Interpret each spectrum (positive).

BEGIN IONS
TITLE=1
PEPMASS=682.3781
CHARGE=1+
84.044 6 C4H6NO+
126.055 49 C6H8NO2+
138.055 26 C7H8NO2+
144.066 5 C6H10NO3+
168.065 17 C8H10NO3+
186.076 19 C8H12NO4+
204.086 100 C8H14NO5+
END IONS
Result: Ion formula probably C35H56NO12+. RT 715 s.

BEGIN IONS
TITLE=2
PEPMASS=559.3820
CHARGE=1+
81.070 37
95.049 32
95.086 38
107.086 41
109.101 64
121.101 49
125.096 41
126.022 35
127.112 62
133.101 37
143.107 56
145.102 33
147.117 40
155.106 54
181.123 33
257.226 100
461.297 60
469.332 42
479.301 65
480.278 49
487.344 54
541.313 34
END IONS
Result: Small ions: 155.106 C9H15O2+, 147.117 C11H15+, 143.107 C8H15O2+, 133.101 C10H13+, 127.112 C8H15O+, 125.096 C8H13O+, 121.101 C9H13+, 109.101 C8H13+, 107.086 C8H11+, 95.086 C7H11+, 95.049 C6H7O+, 81.070 C6H9+. RT 715 s.

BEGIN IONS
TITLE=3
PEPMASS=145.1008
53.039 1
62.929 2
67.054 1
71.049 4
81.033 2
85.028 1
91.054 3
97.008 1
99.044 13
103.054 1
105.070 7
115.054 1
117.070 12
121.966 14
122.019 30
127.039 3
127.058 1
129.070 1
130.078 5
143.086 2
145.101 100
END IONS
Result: Ion formula probably C11H13+. RT 718 s.

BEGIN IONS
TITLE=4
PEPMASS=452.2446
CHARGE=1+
88.039 6 C3H6NO2+
120.011 2
120.995 8 C3H5O3S+
138.022 100 C3H8NO3S+
149.132 4
159.117 3
161.132 6 C12H17+
213.163 2
223.148 3
251.179 2
253.194 3
271.150 2
277.193 3
279.210 11 C21H27+
295.205 5 C21H27O+
297.221 24 C21H29O+
315.231 32 C21H31O2+
329.192 5 C21H29OS+
347.204 4 C21H31O2S+
410.199 6 C21H32NO5S+ loss of C3H6
434.238 3
452.248 17 C24H38NO5S+ precursor
END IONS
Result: Ion formula probably C24H38NO5S+. A better scan would help confirm this. RT 713 s.

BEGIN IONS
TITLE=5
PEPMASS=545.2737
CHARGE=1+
85.065 45 C5H9O+
93.070 57 C7H9+
95.085 57 C7H11+
107.085 59 C8H11+
109.101 70 C8H13+
125.096 64 C8H13O+
127.112 57 C8H15O+
133.101 45 C10H13+
145.101 47 C11H13+
151.111 47 C10H15O+
155.107 74 C9H15O2+
253.195 60 C19H25+
297.221 67 C21H29O+
315.231 48 C21H31O2+
369.171 55
371.168 45 C18H27O8+
393.277 86
411.180 79 C24H27O6+
411.289 100 C27H39O3+
429.296 88
447.305 70
527.259 61
END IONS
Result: Ion formula probably C30H41O9+. RT 706 s.

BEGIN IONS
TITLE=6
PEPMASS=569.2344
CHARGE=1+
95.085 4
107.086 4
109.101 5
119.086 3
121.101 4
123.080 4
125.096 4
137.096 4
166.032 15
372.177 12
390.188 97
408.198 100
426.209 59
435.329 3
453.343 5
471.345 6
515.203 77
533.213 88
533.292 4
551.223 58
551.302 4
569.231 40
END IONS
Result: Losses from the precursor: H2O to 551.223, 2 H2O to 533.213, 3 H2O to 515.203. Candidate ion formulas, none certain: C26H37N2O12+, score 0.26. RT 697 s.

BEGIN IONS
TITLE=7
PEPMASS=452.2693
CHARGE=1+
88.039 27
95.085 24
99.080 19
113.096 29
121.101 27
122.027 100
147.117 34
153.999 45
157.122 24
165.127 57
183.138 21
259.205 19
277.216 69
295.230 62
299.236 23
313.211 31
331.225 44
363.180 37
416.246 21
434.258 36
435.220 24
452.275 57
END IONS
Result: Losses from the precursor: H2O to 434.258. Small ions: 165.127 C11H17O+, 157.122 C9H17O2+, 147.117 C11H15+, 121.101 C9H13+, 113.096 C7H13O+, 99.080 C6H11O+, 95.085 C7H11+, 88.039 C3H6NO2+. RT 705 s.

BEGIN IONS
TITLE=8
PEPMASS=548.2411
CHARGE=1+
50.028 2
50.031 4
52.032 1
60.912 1
60.916 3
450.274 100 C27H36N3O3+ loss of H2O4S
468.285 35 C27H38N3O4+ loss of SO3
548.241 81 C27H38N3O7S+ precursor
END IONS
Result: Ion formula probably C27H38N3O7S+. RT 701 s.

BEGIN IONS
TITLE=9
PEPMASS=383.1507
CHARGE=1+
81.070 14 C6H9+
95.085 14 C7H11+
97.065 35 C6H9O+
107.086 12 C8H11+
109.065 17 C7H9O+
109.101 11 C8H13+
121.101 13 C9H13+
133.101 12 C10H13+
135.116 13 C10H15+
145.101 9 C11H13+
147.117 12 C11H15+
159.117 15 C12H15+
161.132 13 C12H17+
213.163 25 C16H21+
239.179 17 C18H23+
255.174 15 C18H23O+
257.189 16 C18H25O+
267.174 22
285.184 77 C19H25O2+ loss of H2O4S
303.195 100 C19H27O3+ loss of SO3
365.211 12
383.152 93 C19H27O6S+ precursor
END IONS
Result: Ion formula probably C19H27O6S+. Another ion of the same compound would help confirm this. RT 696 s.

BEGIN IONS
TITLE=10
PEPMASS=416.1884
60.081 55 C3H10N+
69.070 34 C5H9+
81.070 58 C6H9+
83.085 16 C6H11+
85.028 60 C4H5O2+
95.085 79 C7H11+
107.085 16 C8H11+
109.101 55 C8H13+
121.101 45 C9H13+
123.117 26 C9H15+
130.050 25 C5H8NO3+
135.117 31 C10H15+
137.132 42 C10H17+
141.091 41 C8H13O2+
159.101 100 C8H15O3+
177.163 17 C13H21+
191.179 31 C14H23+
201.163 20 C15H21+
219.174 33 C15H23O+
237.184 57 C15H25O2+
253.158 62 C18H21O+
321.205 21
END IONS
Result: Ion formula probably C23H30NO4S+. Another ion of the same compound would help confirm this. RT 703 s.

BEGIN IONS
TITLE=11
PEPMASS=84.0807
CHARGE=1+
50.520 10
56.050 100 C3H6N+ loss of C2H4
62.684 11
62.741 12
66.542 16
73.585 11
84.081 40 C5H10N+ precursor
END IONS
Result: Ion C5H10N+, likely [M+H]+ of C5H9N; structure open. A better scan would help confirm this. RT 699 s.

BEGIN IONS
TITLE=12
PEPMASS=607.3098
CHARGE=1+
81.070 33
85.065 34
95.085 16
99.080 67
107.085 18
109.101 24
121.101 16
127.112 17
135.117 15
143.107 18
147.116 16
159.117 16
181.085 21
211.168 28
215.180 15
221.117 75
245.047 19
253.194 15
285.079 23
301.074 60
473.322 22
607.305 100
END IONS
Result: Small ions: 159.117 C12H15+, 147.116 C11H15+, 143.107 C8H15O2+, 135.117 C10H15+, 127.112 C8H15O+, 121.101 C9H13+, 109.101 C8H13+, 107.085 C8H11+, 99.080 C6H11O+, 95.085 C7H11+, 85.065 C5H9O+, 81.070 C6H9+. RT 698 s.

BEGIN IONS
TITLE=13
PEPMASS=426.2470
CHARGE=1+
60.081 13
69.070 5 C5H9+
85.028 24 C4H5O2+
93.070 4 C7H9+
127.075 6 C7H11O2+
137.060 4 C8H9O2+
144.102 6
171.065 5 C8H11O4+
179.070 5 C10H11O3+
205.122 15 C13H17O2+
219.138 12 C14H19O2+
219.173 5
229.122 5 C15H17O2+
231.086 9 C10H15O6+
247.132 16 C15H19O3+
247.169 24 C16H23O2+
253.193 5
321.169 7 C18H25O5+
349.201 16 C20H29O5+ loss of C2H7NO2
380.165 4
408.264 5
426.248 100 C22H36NO7+ precursor
END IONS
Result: Ion formula probably C22H36NO7+. The call may need more than this one scan. RT 711 s.

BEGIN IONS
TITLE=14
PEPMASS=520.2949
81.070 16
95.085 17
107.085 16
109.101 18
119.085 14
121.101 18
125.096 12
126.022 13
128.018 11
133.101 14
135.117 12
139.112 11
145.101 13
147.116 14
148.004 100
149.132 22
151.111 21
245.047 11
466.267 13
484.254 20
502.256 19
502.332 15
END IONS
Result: Small ions: 149.132 C11H17+, 147.116 C11H15+, 145.101 C11H13+, 139.112 C9H15O+, 135.117 C10H15+, 133.101 C10H13+, 125.096 C8H13O+, 121.101 C9H13+, 119.085 C9H11+, 109.101 C8H13+, 107.085 C8H11+, 95.085 C7H11+, 81.070 C6H9+. RT 704 s.

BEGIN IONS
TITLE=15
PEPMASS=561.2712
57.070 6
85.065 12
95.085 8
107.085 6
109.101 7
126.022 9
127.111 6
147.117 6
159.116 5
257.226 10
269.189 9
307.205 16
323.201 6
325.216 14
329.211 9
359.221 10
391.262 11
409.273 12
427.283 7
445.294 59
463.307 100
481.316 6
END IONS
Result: Ion C27H45O10S+, likely [M+H]+ of C27H44O10S; structure open. RT 695 s.

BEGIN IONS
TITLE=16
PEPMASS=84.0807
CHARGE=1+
56.050 100 C3H6N+ loss of C2H4
58.083 8
84.081 36 C5H10N+ precursor
END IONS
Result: The ion is C5H10N+. A better scan would help confirm this. RT 720 s.

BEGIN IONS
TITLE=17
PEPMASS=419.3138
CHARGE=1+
57.070 47 C4H9+
71.086 100 C5H11+
81.070 31 C6H9+
85.065 28 C5H9O+
85.101 62 C6H13+
95.085 25 C7H11+
107.085 25 C8H11+
109.101 43 C8H13+
119.086 23 C9H11+
121.101 29 C9H13+
130.050 78
133.101 23 C10H13+
135.117 21 C10H15+
147.117 20 C11H15+
149.023 59 C8H5O3+
159.117 22 C12H15+
355.173 31
383.332 24
389.084 35
401.229 20
401.342 28
404.110 26
END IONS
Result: Ion formula probably C26H43O4+. A better scan would help confirm this. RT 715 s.
Candidates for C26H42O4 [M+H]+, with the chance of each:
0.23 Maxacalcitol, C=C1C(=CC=C2CCCC3(C)C2CCC3C(C)OCCC(C)(C)O)CC(O)CC1O
0.04 Diisononyl phthalate, CC(C)CCCCCCOC(=O)c1ccccc1C(=O)OCCCCCCC(C)C
0.73 something else

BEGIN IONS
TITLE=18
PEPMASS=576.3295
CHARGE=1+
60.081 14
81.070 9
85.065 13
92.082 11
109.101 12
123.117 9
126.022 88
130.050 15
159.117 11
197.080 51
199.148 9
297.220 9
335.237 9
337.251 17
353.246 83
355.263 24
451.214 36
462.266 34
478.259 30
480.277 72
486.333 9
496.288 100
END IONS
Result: Small ions: 159.117 C12H15+, 130.050 C5H8NO3+, 123.117 C9H15+, 109.101 C8H13+, 85.065 C5H9O+, 81.070 C6H9+, 60.081 C3H10N+. RT 704 s.

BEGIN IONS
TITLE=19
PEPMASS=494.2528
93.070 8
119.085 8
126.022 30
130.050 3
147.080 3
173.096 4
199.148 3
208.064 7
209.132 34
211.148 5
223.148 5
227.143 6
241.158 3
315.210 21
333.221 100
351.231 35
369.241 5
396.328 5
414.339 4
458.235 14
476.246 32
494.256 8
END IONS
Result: Small ions: 119.085 C9H11+, 93.070 C7H9+. Candidate ion formulas, none certain: C24H41NNaO6S+, score 0.10. RT 714 s.

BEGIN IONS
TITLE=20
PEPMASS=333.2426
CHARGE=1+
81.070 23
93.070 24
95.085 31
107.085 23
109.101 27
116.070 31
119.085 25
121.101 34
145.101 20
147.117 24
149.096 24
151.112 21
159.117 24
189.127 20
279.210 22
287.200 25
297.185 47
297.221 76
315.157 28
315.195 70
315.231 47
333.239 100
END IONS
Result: Losses from the precursor: H2O to 315.231, 2 H2O to 297.221, C2H6O to 287.200, 3 H2O to 279.210. Small ions: 159.117 C12H15+, 151.112 C10H15O+, 149.096 C10H13O+, 147.117 C11H15+, 145.101 C11H13+, 121.101 C9H13+, 119.085 C9H11+, 116.070 C5H10NO2+, 109.101 C8H13+, 107.085 C8H11+, 95.085 C7H11+, 93.070 C7H9+, 81.070 C6H9+. RT 697 s.

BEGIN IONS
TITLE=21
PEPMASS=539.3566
81.070 22 C6H9+
95.085 21 C7H11+
109.101 26 C8H13+
121.101 21 C9H13+
125.023 21 C6H5O3+
125.096 32 C8H13O+
131.085 37 C10H11+
133.101 28 C10H13+
145.101 28 C11H13+
157.101 29 C12H13+
159.117 49 C12H15+
179.070 30 C10H11O3+
199.148 22 C15H19+
204.086 32
213.163 57 C16H21+
227.179 96 C17H23+
251.179 49 C19H23+
253.195 41 C19H25+
405.242 100
423.251 74 C27H35O4+
441.262 46 C27H37O5+ loss of C3H14O3
459.273 26 C27H39O6+ loss of C3H12O2
END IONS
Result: Ion formula probably C30H51O8+. A better scan would help confirm this. RT 695 s.

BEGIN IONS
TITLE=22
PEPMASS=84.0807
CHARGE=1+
56.050 100 C3H6N+ loss of C2H4
64.586 10
66.611 10
81.777 11
84.081 63 C5H10N+ precursor
END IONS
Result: Ion C5H10N+, likely [M+H]+ of C5H9N; structure open. A better scan would help confirm this. RT 713 s.

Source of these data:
Organism: Homo sapiens
Material: meconium
Method: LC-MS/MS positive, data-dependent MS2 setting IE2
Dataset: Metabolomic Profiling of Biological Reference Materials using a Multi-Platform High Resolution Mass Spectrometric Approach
Tags: Metabolomics, Biofluid
Accession: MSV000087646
